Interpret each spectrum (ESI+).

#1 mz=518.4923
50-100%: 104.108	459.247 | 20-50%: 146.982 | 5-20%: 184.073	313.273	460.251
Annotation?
Ion formula probably C34H64NO2+. The call may need more than this one scan.

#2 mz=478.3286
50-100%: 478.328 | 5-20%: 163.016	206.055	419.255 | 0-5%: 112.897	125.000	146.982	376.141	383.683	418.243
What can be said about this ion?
Ion formula probably C24H49NO6P+.

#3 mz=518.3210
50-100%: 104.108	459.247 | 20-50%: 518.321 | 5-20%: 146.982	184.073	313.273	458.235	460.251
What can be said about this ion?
Likely the lipid LPC 16:0 (C24H50NO7P, [M+Na]+).
Peak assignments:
518.321 = C24H50NNaO7P+ (precursor)
459.247 = C21H41NaO7P+ (C3H9N lost)
313.273 = C19H37O3+
146.982 = C2H5NaO4P+
104.108 = C5H14NO+

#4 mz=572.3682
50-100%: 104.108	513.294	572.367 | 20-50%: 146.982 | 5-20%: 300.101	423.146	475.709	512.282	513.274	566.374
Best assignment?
Tentatively the lipid LPC 20:1 or its isomer PC O-20:1 (C28H56NO7P, [M+Na]+).
Peak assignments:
572.367 = C28H56NNaO7P+ (precursor)
513.294 = C25H47NaO7P+ (C3H9N lost)
146.982 = C2H5NaO4P+
104.108 = C5H14NO+

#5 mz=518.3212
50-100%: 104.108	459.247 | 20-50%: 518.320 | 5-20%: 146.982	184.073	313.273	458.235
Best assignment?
Likely the lipid LPC 16:0 (C24H50NO7P, [M+Na]+).
Peak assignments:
518.320 = C24H50NNaO7P+ (precursor)
459.247 = C21H41NaO7P+ (C3H9N lost)
313.273 = C19H37O3+
146.982 = C2H5NaO4P+
104.108 = C5H14NO+

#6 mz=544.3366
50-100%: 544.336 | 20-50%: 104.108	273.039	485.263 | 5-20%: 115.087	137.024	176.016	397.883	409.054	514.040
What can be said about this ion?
Likely the lipid LPC 18:1 (C26H52NO7P, [M+Na]+).
Peak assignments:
544.336 = C26H52NNaO7P+ (precursor)
485.263 = C23H43NaO7P+ (C3H9N lost)
137.024 = C7H5O3+
104.108 = C5H14NO+

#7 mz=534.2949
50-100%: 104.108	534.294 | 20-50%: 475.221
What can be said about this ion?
Tentatively the lipid LPC 16:0 (C24H50NO7P, [M+K]+).
Peak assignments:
534.294 = C24H50KNO7P+ (precursor)
475.221 = C21H41KO7P+ (C3H9N lost)
104.108 = C5H14NO+

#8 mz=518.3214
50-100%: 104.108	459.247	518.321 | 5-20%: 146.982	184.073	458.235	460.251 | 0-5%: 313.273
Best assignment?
Likely the lipid LPC 16:0 (C24H50NO7P, [M+Na]+).
Peak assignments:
518.321 = C24H50NNaO7P+ (precursor)
459.247 = C21H41NaO7P+ (C3H9N lost)
313.273 = C19H37O3+
146.982 = C2H5NaO4P+
104.108 = C5H14NO+

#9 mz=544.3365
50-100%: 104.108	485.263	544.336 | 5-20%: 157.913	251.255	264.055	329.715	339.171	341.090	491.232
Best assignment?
Likely the lipid LPC 18:1 (C26H52NO7P, [M+Na]+).
Peak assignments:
544.336 = C26H52NNaO7P+ (precursor)
485.263 = C23H43NaO7P+ (C3H9N lost)
104.108 = C5H14NO+

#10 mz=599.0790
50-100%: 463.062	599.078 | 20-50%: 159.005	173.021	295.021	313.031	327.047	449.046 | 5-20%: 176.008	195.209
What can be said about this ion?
Ion formula probably C29H20NaO13+.
Peak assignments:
599.078 = C29H20NaO13+ (precursor)
463.062 = C22H16NaO10+
327.047 = C15H12NaO7+
313.031 = C14H10NaO7+
295.021 = C14H8NaO6+
173.021 = C8H6NaO3+
159.005 = C7H4NaO3+

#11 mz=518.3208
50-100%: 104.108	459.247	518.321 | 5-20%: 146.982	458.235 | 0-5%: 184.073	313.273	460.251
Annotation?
Likely the lipid LPC 16:0 (C24H50NO7P, [M+Na]+).
Peak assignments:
518.321 = C24H50NNaO7P+ (precursor)
459.247 = C21H41NaO7P+ (C3H9N lost)
313.273 = C19H37O3+
146.982 = C2H5NaO4P+
104.108 = C5H14NO+

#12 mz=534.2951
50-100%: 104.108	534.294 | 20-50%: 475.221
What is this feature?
Tentatively the lipid LPC 16:0 (C24H50NO7P, [M+K]+).
Peak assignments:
534.294 = C24H50KNO7P+ (precursor)
475.221 = C21H41KO7P+ (C3H9N lost)
104.108 = C5H14NO+

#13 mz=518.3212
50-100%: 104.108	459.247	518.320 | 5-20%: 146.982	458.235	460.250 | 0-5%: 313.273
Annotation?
Likely the lipid LPC 16:0 (C24H50NO7P, [M+Na]+).
Peak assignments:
518.320 = C24H50NNaO7P+ (precursor)
459.247 = C21H41NaO7P+ (C3H9N lost)
313.273 = C19H37O3+
146.982 = C2H5NaO4P+
104.108 = C5H14NO+

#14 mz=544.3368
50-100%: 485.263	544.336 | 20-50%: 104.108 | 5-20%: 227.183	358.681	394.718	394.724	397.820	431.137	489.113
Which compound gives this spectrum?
Likely the lipid LPC 18:1 (C26H52NO7P, [M+Na]+).
Peak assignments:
544.336 = C26H52NNaO7P+ (precursor)
485.263 = C23H43NaO7P+ (C3H9N lost)
104.108 = C5H14NO+

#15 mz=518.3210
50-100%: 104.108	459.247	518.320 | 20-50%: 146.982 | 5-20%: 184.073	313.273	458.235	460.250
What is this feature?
Tentatively the lipid LPC 16:0 (C24H50NO7P, [M+Na]+).
Peak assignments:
518.320 = C24H50NNaO7P+ (precursor)
459.247 = C21H41NaO7P+ (C3H9N lost)
313.273 = C19H37O3+
146.982 = C2H5NaO4P+
104.108 = C5H14NO+

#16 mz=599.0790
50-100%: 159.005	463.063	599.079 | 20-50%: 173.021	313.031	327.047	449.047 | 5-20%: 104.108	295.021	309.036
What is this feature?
Ion formula probably C29H20NaO13+.
Peak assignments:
599.079 = C29H20NaO13+ (precursor)
463.063 = C22H16NaO10+
449.047 = C21H14NaO10+
327.047 = C15H12NaO7+
313.031 = C14H10NaO7+
309.036 = C15H10NaO6+
295.021 = C14H8NaO6+
173.021 = C8H6NaO3+
159.005 = C7H4NaO3+

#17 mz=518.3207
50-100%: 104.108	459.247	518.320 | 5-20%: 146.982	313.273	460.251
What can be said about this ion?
Likely the lipid LPC 16:0 (C24H50NO7P, [M+Na]+).
Peak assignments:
518.320 = C24H50NNaO7P+ (precursor)
459.247 = C21H41NaO7P+ (C3H9N lost)
313.273 = C19H37O3+
146.982 = C2H5NaO4P+
104.108 = C5H14NO+

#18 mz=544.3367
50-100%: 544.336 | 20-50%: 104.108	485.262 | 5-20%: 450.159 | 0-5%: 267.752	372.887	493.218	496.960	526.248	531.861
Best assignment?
Likely the lipid LPC 18:1 (C26H52NO7P, [M+Na]+).

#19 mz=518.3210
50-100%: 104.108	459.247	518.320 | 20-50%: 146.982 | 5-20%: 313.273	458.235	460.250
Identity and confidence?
Likely the lipid LPC 16:0 (C24H50NO7P, [M+Na]+).
Peak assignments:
518.320 = C24H50NNaO7P+ (precursor)
459.247 = C21H41NaO7P+ (C3H9N lost)
313.273 = C19H37O3+
146.982 = C2H5NaO4P+
104.108 = C5H14NO+

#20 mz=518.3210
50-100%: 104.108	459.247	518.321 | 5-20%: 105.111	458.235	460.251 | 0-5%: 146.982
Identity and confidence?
Tentatively the lipid LPC 16:0 (C24H50NO7P, [M+Na]+).
Peak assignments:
518.321 = C24H50NNaO7P+ (precursor)
459.247 = C21H41NaO7P+ (C3H9N lost)
146.982 = C2H5NaO4P+
104.108 = C5H14NO+

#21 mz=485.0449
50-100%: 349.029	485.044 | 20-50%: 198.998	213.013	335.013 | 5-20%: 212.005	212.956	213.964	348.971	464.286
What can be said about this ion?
Candidate ion formulas, none certain: C17H19NaO13P+ 0.18. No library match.

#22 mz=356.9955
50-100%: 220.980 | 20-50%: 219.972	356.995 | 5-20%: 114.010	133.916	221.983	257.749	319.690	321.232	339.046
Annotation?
Likely inorganic or metal-containing ion.

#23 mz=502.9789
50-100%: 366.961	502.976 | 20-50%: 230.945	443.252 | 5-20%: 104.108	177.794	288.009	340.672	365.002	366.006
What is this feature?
Likely inorganic or metal-containing ion.

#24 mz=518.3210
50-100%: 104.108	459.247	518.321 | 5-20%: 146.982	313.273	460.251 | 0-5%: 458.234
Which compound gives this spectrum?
Tentatively the lipid LPC 16:0 (C24H50NO7P, [M+Na]+).
Peak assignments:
518.321 = C24H50NNaO7P+ (precursor)
459.247 = C21H41NaO7P+ (C3H9N lost)
313.273 = C19H37O3+
146.982 = C2H5NaO4P+
104.108 = C5H14NO+

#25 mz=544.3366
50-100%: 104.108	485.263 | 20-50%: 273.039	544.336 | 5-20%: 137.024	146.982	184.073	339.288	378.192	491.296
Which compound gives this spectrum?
C26H52NNaO7P+; most likely C26H52NO7P as [M+Na]+. No structure assigned. Class: Glycerophospholipids.
Peak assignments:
544.336 = C26H52NNaO7P+ (precursor)
485.263 = C23H43NaO7P+ (C3H9N lost)
146.982 = C2H5NaO4P+
137.024 = C7H5O3+
104.108 = C5H14NO+

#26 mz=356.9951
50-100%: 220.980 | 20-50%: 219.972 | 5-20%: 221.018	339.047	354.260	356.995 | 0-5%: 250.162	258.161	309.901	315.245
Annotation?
Likely inorganic or metal-containing ion.

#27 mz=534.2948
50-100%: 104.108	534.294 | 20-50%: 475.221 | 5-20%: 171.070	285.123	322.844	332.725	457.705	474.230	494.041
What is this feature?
Tentatively the lipid LPC 16:0 (C24H50NO7P, [M+K]+).
Peak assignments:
534.294 = C24H50KNO7P+ (precursor)
475.221 = C21H41KO7P+ (C3H9N lost)
104.108 = C5H14NO+

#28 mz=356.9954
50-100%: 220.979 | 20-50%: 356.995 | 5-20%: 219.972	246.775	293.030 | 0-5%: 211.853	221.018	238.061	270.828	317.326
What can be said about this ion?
Likely inorganic or metal-containing ion.

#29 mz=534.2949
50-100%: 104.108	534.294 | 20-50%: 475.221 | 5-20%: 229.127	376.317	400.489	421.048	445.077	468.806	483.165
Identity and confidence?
Likely the lipid LPC 16:0 (C24H50NO7P, [M+K]+).
Peak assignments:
534.294 = C24H50KNO7P+ (precursor)
104.108 = C5H14NO+

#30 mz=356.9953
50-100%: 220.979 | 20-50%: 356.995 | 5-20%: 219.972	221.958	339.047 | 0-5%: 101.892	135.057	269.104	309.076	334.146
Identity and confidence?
Likely inorganic or metal-containing ion.

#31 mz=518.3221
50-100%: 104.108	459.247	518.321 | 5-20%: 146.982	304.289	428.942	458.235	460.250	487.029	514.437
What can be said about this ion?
Tentatively the lipid LPC 16:0 (C24H50NO7P, [M+Na]+).
Peak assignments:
518.321 = C24H50NNaO7P+ (precursor)
459.247 = C21H41NaO7P+ (C3H9N lost)
146.982 = C2H5NaO4P+
104.108 = C5H14NO+

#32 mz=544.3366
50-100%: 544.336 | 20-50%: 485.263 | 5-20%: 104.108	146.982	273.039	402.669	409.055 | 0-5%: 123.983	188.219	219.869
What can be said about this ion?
C26H52NNaO7P+; most likely C26H52NO7P as [M+Na]+. No structure assigned.

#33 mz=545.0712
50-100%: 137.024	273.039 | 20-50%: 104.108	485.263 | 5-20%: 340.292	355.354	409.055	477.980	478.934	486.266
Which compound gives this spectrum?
Ion formula probably C28H17O12+.
Peak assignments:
409.055 = C21H13O9+
273.039 = C14H9O6+
137.024 = C7H5O3+

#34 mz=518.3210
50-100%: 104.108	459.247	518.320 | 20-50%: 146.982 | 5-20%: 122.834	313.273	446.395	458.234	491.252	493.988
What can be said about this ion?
Tentatively the lipid LPC 16:0 (C24H50NO7P, [M+Na]+). The call may need more than this one scan.
Peak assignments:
518.320 = C24H50NNaO7P+ (precursor)
459.247 = C21H41NaO7P+ (C3H9N lost)
313.273 = C19H37O3+
146.982 = C2H5NaO4P+
104.108 = C5H14NO+

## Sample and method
Source: Bathymodiolus puteoserpentis
Sample metadata: method: AP-MALDI imaging, DHB matrix, positive mode
Data set: MetaboLights MTBLS805 - GNPS Spatial metabolomics of in situ, host-microbe interactions (On-tissue MALDI imaging MS/MS assay)
